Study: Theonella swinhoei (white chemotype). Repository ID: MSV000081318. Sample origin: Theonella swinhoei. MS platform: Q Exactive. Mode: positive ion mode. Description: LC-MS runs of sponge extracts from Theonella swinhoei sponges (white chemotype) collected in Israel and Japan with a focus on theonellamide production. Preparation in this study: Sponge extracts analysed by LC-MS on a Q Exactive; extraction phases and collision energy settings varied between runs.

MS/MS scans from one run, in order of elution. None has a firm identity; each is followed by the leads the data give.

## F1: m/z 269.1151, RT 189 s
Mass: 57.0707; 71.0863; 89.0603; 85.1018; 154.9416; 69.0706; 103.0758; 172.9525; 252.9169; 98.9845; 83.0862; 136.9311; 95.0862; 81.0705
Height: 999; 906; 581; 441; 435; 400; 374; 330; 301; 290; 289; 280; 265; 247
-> Low-mass fragments fit 89.0603 C4H9O2+, 71.0863 C5H11+, 57.0707 C4H9+.

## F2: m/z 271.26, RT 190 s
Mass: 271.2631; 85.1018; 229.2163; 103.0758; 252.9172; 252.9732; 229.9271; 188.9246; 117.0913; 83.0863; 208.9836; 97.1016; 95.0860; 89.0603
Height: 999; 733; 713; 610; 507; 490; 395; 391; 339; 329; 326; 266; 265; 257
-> Not annotated.

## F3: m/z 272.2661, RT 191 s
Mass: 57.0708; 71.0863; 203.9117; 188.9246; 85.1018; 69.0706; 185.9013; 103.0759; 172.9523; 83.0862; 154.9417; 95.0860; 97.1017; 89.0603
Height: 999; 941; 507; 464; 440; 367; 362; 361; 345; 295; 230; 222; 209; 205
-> Best ion formula, uncertain: C17H35O2+. The selected precursor is its M+1 isotope peak. Estimated probability 0.56.

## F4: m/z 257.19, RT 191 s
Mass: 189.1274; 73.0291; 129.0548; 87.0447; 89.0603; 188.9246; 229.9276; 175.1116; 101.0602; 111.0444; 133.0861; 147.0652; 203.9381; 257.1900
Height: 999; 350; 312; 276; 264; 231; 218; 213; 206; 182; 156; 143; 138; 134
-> Unknown.

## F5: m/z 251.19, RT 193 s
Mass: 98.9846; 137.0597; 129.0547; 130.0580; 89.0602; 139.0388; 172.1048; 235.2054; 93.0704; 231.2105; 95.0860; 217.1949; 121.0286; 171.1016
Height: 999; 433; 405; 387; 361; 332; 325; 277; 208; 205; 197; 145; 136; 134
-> No annotation.

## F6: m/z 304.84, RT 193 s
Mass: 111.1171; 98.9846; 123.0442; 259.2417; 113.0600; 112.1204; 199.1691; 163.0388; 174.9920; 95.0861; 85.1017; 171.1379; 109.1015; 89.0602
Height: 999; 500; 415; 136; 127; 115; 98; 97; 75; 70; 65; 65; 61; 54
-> Low-mass fragments fit 95.0861 C7H11+, 89.0602 C4H9O2+, 85.1017 C6H13+.

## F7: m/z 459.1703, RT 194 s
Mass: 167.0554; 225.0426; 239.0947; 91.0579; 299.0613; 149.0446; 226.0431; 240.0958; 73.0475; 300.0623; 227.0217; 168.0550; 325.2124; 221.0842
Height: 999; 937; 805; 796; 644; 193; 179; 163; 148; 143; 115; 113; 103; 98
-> Likely siloxane background ion. Estimated probability 0.95.

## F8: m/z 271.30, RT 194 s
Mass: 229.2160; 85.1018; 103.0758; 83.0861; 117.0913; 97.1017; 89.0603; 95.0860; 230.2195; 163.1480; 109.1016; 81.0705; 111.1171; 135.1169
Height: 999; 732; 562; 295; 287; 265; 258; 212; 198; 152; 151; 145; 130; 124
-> Low-mass fragments fit 85.1018 C6H13+.
